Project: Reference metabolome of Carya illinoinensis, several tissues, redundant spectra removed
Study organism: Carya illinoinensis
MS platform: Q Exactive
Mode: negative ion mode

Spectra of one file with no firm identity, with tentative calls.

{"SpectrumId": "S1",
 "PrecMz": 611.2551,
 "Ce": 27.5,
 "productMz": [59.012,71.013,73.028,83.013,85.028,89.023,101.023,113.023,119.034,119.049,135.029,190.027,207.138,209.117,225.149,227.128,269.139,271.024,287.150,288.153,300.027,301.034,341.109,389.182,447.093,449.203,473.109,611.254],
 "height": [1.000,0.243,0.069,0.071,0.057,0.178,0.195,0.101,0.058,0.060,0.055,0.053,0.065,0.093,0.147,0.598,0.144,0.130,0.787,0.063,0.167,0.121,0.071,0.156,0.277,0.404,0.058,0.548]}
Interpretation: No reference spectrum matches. Formula: undetermined. Neutral losses: C6H10O5 to 449.203, C12H20O10 to 287.150.

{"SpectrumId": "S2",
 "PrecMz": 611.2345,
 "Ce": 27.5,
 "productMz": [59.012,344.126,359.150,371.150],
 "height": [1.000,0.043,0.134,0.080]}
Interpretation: Best ion formula, uncertain: C29H39O14-.

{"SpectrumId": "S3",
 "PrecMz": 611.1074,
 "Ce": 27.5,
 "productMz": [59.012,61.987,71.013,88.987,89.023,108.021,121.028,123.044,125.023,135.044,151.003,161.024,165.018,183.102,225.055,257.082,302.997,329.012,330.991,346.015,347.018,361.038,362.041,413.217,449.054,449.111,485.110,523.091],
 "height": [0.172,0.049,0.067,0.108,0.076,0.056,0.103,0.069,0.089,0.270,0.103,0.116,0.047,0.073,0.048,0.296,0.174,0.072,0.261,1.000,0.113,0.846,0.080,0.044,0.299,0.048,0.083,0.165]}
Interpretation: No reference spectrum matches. Formula: undetermined. Neutral losses: C6H10O5 to 449.054. Small ions: 108.021 C4H2N3O-.

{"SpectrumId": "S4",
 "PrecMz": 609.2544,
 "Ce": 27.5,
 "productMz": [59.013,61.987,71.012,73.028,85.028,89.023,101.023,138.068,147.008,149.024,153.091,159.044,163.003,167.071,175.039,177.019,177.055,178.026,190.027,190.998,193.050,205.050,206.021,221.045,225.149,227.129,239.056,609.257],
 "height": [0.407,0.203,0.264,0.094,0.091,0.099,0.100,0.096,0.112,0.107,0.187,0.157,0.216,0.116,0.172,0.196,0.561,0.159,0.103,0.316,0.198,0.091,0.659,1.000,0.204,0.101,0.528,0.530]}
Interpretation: Best ion formula, uncertain: C30H41O13-. Confidence 0.85.
Peak assignments: 149.024 C8H5O3-; 167.071 C9H11O3-; 175.039 C10H7O3-; 177.019 C9H5O4-; 190.027 C10H6O4-•; 193.050 C10H9O4-; 205.050 C11H9O4-; 206.021 C10H6O5-•; 221.045 C11H9O5-; 225.149 C13H21O3-; 227.129 C12H19O4-; 239.056 C11H11O6-; 609.257 precursor

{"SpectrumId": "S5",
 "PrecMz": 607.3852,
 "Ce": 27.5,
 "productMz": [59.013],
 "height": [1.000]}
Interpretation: Best ion formula, uncertain: C34H55O9-.

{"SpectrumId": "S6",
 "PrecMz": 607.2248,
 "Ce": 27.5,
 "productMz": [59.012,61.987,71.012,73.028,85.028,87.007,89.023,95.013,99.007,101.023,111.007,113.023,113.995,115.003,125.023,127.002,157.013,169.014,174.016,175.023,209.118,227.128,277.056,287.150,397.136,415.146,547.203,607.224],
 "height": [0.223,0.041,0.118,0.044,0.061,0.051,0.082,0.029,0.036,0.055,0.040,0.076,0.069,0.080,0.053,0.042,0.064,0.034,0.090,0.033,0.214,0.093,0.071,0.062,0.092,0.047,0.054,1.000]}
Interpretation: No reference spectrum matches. Formula candidates: C27H35N4O12- (96% of fragment height).

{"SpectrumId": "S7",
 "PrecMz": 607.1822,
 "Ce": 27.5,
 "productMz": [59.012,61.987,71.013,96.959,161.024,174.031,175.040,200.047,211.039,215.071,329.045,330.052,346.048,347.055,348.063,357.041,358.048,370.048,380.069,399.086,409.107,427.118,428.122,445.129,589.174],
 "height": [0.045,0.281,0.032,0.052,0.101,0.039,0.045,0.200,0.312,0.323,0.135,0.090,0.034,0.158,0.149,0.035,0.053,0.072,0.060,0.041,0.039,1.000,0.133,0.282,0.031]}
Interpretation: Best ion formula, uncertain: C32H31O12-. Confidence 0.70.
Peak assignments: 175.040 C10H7O3-; 200.047 C12H8O3-•; 211.039 C13H7O3-; 215.071 C13H11O3-; 427.118 C26H19O6-; 445.129 C26H21O7-

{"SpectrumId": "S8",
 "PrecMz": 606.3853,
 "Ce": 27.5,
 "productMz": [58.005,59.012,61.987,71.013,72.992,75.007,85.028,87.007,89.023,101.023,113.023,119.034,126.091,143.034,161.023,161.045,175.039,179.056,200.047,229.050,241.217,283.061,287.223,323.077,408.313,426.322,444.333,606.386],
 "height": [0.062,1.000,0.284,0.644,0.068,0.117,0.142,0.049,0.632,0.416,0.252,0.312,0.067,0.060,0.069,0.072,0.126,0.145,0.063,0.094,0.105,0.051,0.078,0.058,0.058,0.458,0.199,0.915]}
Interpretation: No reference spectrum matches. Formula: undetermined. Neutral losses: C6H10O5 to 444.333, C6H12O6 to 426.322.

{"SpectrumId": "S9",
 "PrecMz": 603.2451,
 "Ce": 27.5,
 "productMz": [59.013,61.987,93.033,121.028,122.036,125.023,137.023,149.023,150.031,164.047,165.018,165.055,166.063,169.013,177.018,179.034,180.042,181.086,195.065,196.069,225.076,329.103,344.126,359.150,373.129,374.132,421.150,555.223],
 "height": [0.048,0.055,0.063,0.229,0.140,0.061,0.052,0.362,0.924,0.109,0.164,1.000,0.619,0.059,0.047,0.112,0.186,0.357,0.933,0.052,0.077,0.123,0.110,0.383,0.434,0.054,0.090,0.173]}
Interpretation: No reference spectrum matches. Formula: undetermined. Small ions: 150.031 C6H4N3O2-, 122.036 C5H4N3O-.

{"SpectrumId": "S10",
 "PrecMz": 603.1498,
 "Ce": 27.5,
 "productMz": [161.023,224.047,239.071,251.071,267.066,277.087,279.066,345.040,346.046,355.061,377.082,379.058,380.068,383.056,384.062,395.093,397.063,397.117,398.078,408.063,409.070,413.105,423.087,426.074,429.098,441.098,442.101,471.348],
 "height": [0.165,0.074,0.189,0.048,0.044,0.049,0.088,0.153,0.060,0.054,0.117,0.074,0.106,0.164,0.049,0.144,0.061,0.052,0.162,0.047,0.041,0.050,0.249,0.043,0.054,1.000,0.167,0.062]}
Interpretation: Best ion formula, uncertain: C32H27O12-. Confidence 0.70.
Peak assignments: 239.071 C15H11O3-; 251.071 C16H11O3-; 267.066 C16H11O4-; 277.087 C18H13O3-; 279.066 C17H11O4-; 377.082 C25H13O4-; 395.093 C25H15O5-; 413.105 C25H17O6-; 423.087 C26H15O6-; 429.098 C25H17O7-; 441.098 C26H17O7-

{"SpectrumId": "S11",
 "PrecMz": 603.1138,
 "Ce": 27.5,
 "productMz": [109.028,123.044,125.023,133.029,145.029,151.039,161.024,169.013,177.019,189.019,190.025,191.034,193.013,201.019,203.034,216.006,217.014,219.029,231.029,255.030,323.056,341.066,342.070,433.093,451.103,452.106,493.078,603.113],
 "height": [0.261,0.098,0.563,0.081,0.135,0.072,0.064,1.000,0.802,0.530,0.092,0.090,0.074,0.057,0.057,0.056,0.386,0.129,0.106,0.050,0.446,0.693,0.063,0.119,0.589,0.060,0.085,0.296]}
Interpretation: Likely formula C31H24O13 ([M-H]-, ion C31H23O13-). Confidence 1.00.
Peak assignments: 151.039 C8H7O3-; 161.024 C9H5O3-; 177.019 C9H5O4-; 191.034 C10H7O4-; 219.029 C11H7O5-; 323.056 C18H11O6-; 341.066 C18H13O7-; 433.093 C24H17O8-; 451.103 C24H19O9-; 493.078 C25H17O11-; 603.113 precursor

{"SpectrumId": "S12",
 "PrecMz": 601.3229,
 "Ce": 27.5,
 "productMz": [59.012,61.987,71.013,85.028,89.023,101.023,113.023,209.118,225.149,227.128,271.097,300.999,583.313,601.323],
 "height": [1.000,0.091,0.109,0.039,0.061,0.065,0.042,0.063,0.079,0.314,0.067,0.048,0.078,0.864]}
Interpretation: Best ion formula, uncertain: C30H49O12-. This spectrum alone may not be enough to confirm it.

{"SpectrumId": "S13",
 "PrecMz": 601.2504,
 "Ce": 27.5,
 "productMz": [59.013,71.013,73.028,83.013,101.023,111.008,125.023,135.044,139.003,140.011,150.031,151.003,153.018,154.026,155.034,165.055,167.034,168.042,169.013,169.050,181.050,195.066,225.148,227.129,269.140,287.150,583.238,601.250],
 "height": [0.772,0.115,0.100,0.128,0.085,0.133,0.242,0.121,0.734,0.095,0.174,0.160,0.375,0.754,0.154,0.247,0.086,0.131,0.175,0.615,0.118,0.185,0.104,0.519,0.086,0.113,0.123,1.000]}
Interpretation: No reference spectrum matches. Formula: undetermined. Small ions: 168.042 C6H6N3O3-, 150.031 C6H4N3O2-.

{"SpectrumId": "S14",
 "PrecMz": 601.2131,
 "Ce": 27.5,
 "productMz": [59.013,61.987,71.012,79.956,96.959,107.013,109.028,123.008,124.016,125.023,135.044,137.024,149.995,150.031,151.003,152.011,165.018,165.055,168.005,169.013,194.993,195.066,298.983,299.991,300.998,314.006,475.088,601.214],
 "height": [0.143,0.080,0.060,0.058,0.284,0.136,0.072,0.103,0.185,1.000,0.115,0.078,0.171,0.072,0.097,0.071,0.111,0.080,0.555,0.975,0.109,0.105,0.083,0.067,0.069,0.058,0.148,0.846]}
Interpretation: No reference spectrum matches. Formula: undetermined. Small ions: 150.031 C6H4N3O2-.

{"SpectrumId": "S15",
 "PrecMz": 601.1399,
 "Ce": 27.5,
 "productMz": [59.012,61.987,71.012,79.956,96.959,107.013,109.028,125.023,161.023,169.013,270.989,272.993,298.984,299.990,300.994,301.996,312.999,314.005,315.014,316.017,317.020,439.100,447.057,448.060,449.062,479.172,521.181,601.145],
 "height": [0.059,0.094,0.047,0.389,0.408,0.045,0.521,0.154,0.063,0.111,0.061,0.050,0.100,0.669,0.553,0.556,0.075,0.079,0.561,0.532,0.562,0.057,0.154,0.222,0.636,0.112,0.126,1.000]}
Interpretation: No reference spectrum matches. Formula: undetermined.

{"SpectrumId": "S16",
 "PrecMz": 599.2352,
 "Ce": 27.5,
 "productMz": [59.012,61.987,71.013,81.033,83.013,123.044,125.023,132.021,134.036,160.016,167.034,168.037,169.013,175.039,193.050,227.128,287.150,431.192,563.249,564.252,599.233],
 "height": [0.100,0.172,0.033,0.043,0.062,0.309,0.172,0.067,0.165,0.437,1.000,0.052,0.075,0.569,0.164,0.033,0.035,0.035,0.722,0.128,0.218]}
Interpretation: Best ion formula, uncertain: C28H39O14-. This spectrum alone may not be enough to confirm it.

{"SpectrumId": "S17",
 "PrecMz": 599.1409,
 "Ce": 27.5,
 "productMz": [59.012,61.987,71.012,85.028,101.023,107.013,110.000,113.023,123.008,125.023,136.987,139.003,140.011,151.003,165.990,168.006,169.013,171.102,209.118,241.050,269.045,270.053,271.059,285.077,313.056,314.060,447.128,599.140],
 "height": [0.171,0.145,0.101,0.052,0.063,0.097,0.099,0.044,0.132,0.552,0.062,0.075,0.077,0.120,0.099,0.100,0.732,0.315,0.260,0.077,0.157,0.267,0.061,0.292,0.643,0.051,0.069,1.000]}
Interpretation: Composition C29H27O14-; not identified further.

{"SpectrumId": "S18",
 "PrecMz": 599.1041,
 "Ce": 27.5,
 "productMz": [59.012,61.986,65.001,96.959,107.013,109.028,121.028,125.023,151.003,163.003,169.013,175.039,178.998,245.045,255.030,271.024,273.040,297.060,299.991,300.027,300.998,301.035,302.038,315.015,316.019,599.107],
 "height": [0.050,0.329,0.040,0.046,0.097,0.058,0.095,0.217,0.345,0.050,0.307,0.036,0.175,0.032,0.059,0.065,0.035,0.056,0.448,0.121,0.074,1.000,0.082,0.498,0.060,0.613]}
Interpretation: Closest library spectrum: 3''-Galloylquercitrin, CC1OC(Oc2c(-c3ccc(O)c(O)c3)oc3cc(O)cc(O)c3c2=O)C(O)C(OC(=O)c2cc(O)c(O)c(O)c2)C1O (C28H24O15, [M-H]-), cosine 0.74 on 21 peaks; too weak to name it. Formula: undetermined.

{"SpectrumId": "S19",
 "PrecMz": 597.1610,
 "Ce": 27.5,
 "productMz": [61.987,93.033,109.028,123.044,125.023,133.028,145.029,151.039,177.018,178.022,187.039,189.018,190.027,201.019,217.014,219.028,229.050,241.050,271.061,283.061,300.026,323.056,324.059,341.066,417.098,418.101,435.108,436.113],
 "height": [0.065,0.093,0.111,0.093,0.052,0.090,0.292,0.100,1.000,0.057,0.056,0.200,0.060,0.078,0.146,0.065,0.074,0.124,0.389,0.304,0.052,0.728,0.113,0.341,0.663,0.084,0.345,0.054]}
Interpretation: Likely formula C30H30O13 ([M-H]-, ion C30H29O13-). Confidence 1.00.
Peak assignments: 151.039 C8H7O3-; 187.039 C11H7O3-; 229.050 C13H9O4-; 241.050 C14H9O4-; 271.061 C15H11O5-; 283.061 C16H11O5-; 323.056 C18H11O6-; 341.066 C18H13O7-; 417.098 C24H17O7-; 435.108 C24H19O8-
